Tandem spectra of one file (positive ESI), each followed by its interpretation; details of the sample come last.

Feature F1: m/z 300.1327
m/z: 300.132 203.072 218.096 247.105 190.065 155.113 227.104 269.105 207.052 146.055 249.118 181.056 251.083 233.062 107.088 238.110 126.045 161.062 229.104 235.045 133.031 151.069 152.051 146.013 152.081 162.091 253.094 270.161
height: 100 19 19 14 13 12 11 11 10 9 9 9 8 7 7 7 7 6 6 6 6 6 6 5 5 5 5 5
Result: The ion is C16H18N3O3+. This scan alone may not settle the call. Eluted at 184 s.

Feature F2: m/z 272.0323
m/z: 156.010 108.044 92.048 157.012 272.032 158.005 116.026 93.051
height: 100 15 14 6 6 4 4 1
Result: [M+H]+ of C9H10N4O2S2; best candidate, uncertain: sulfamethizole, Cc1nnc(NS(=O)(=O)c2ccc(N)cc2)s1. What was isolated is the M+1 isotope of that ion. Eluted at 162 s.

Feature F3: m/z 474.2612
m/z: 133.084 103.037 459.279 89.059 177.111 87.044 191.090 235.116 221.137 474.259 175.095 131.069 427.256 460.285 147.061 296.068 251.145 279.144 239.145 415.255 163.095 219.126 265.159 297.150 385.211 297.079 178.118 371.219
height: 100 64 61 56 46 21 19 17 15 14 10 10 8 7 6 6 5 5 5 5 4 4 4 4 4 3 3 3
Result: Fragments with one fitting formula: 103.037 C4H7O3+, 89.059 C4H9O2+, 87.044 C4H7O2+. Commonly read as 89.059 (polyethylene glycol unit), though other structures fit. No confident formula. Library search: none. Eluted at 174 s.

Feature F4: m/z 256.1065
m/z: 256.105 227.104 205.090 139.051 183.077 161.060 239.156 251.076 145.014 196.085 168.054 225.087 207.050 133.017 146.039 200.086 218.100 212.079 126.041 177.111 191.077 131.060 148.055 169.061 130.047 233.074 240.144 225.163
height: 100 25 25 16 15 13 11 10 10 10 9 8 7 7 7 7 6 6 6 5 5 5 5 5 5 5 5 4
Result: Ion formula probably C13H19ClNO2+. This scan alone may not settle the call. Eluted at 173 s.

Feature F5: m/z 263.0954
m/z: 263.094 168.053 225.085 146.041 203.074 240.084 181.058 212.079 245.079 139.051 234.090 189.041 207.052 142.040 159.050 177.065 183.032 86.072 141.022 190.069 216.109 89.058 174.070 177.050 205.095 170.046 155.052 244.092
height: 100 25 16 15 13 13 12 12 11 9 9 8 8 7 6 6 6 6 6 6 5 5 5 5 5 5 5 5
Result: Neutral losses: C2H4O2 to 203.074. Fragments with one fitting formula: 89.058 C4H9O2+. Commonly read as 89.058 (polyethylene glycol unit), though other structures fit. No confident formula. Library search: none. Eluted at 176 s.

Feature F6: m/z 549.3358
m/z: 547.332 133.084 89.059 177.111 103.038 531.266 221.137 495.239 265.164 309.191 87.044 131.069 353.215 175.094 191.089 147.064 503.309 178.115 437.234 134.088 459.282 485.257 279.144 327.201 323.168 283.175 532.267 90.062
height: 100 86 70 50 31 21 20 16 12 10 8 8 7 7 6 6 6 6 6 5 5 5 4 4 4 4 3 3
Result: Fragments with one fitting formula: 103.038 C4H7O3+, 89.059 C4H9O2+, 87.044 C4H7O2+. Commonly read as 89.059 (polyethylene glycol unit), though other structures fit. No confident formula. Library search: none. Eluted at 182 s.

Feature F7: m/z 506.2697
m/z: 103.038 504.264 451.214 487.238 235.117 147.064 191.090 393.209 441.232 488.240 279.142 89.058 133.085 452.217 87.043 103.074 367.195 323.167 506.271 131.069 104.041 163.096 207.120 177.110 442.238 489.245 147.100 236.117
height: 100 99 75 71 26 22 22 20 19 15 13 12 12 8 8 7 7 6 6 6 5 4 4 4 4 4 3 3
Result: Fragments with one fitting formula: 103.038 C4H7O3+, 89.058 C4H9O2+, 87.043 C4H7O2+. No confident formula. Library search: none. Eluted at 175 s.

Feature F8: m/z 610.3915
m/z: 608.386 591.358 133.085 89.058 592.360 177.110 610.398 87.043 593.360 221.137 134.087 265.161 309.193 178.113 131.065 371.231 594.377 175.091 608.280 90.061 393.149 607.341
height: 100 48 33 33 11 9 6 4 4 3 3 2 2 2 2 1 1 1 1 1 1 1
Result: [M+NH4]+ of C26H54O14; best candidate, uncertain: HO-PEG13-OH, OCCOCCOCCOCCOCCOCCOCCOCCOCCOCCOCCOCCOCCO. What was isolated is the M+2 isotope of that ion. Eluted at 187 s.

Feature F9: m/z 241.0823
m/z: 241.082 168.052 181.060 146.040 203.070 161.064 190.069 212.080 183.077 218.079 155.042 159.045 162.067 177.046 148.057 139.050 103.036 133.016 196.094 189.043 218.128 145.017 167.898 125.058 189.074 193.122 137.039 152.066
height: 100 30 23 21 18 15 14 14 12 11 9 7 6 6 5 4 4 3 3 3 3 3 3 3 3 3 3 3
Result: Ion formula probably C13H14NaO3+. Another ion of the same compound would help confirm this. Eluted at 168 s.
Peak formulas, by exact mass: 103.036: C4H7O3+; 181.060: C11H10NaO+; 203.070: C12H11O3+; 241.082: precursor

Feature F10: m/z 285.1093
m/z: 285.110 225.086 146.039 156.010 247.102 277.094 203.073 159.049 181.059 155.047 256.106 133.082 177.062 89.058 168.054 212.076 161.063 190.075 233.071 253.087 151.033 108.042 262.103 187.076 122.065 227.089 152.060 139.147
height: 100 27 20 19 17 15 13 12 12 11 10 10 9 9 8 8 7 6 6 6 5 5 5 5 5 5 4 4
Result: Ion formula probably C15H18NaO4+. This scan alone may not settle the call. Eluted at 181 s.

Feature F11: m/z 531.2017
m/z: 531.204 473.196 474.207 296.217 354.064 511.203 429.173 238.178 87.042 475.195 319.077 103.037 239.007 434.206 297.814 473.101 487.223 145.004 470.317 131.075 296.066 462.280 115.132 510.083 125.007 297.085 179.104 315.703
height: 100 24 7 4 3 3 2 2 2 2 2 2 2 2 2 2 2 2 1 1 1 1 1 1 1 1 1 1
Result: Fragments with one fitting formula: 103.037 C4H7O3+, 87.042 C4H7O2+. No confident formula. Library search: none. Eluted at 175 s.

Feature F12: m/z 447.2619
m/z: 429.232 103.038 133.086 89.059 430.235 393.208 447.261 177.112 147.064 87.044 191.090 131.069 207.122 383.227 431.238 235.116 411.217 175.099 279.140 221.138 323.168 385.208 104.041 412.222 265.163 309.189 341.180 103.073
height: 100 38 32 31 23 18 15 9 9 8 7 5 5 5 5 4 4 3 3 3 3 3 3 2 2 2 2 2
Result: Fragments with one fitting formula: 103.038 C4H7O3+, 89.059 C4H9O2+, 87.044 C4H7O2+. Commonly read as 89.059 (polyethylene glycol unit), though other structures fit. No confident formula. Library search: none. Eluted at 167 s.

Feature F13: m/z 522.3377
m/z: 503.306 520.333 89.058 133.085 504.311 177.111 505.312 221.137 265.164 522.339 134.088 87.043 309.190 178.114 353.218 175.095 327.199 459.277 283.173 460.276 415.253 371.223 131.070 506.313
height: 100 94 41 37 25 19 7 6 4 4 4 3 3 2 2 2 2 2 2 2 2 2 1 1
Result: Ion formula probably C22H50NO12+. What was isolated is the M+2 isotope of that ion. Eluted at 177 s.

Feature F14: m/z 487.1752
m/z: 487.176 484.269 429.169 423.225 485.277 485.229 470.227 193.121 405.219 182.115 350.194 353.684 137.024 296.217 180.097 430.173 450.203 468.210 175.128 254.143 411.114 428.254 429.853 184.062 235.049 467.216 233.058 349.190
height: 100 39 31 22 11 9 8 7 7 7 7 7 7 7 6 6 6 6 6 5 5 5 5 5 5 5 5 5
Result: No confident formula. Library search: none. Eluted at 170 s.

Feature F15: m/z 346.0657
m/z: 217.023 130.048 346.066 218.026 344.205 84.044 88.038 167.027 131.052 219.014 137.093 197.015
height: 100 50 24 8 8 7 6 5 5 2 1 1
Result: Neutral losses: C5H7NO3 to 217.023. Candidate ion formulas, none certain: C15H12N3O7+ (83% of fragment height). Under C15H12N3O7+: fragment formulas: 88.038 C3H6NO2+, 84.044 C4H6NO+. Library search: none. Eluted at 187 s.

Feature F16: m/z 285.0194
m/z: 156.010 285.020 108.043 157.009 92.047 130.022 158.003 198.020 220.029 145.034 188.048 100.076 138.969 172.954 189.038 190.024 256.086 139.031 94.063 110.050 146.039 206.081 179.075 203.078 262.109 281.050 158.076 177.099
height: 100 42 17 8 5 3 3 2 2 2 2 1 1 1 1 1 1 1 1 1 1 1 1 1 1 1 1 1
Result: Likely Sulfachloropyridazine, Nc1ccc(S(=O)(=O)Nc2ccc(Cl)nn2)cc1 (C10H9ClN4O2S, [M+H]+). Eluted at 178 s.
Peak formulas, by exact mass: 92.047: C6H6N+ (*c1ccc(N)cc1); 108.043: C6H6NO+; 156.010: C6H6NO2S+ (*S(=O)(=O)c1ccc(N)cc1); 285.020: precursor
Structure candidates for C10H9ClN4O2S [M+H]+, most likely first: Sulfachloropyridazine, Nc1ccc(S(=O)(=O)Nc2ccc(Cl)nn2)cc1: 0.88; Sulfaclozine, Nc1ccc(S(=O)(=O)Nc2cncc(Cl)n2)cc1: 0.04; not listed: 0.08

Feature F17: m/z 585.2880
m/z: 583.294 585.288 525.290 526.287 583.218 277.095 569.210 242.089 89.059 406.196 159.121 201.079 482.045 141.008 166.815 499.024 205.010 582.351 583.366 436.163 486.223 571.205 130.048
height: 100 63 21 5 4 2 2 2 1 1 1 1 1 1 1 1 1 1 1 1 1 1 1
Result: Ion formula probably C24H50KO13+. This scan alone may not settle the call. Eluted at 182 s.

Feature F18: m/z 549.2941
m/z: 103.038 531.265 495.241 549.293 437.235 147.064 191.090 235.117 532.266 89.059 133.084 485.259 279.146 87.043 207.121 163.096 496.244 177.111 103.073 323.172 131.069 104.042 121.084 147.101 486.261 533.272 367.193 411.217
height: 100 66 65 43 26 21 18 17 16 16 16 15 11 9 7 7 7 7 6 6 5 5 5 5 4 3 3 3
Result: Fragments with one fitting formula: 103.038 C4H7O3+, 89.059 C4H9O2+, 87.043 C4H7O2+. Commonly read as 89.059 (polyethylene glycol unit), though other structures fit. Candidate ion formulas, none certain: C29H45N2O6S+ (100% of fragment height). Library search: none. Eluted at 180 s.

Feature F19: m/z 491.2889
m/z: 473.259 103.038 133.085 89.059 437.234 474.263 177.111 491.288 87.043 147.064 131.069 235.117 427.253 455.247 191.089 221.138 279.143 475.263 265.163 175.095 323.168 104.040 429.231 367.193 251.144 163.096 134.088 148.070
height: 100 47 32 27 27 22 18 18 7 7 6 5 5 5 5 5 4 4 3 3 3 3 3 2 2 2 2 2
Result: Ion formula probably C28H44O5P+. The call may need more than this one scan. Eluted at 173 s.

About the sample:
Species: Homo sapiens
MS platform: maXis
Study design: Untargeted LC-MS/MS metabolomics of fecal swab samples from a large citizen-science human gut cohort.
Material: feces
Clinical group: unhealthy (not otherwise specified)
Extract: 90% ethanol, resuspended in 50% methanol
Title: AmericanGut3K dataset
MassIVE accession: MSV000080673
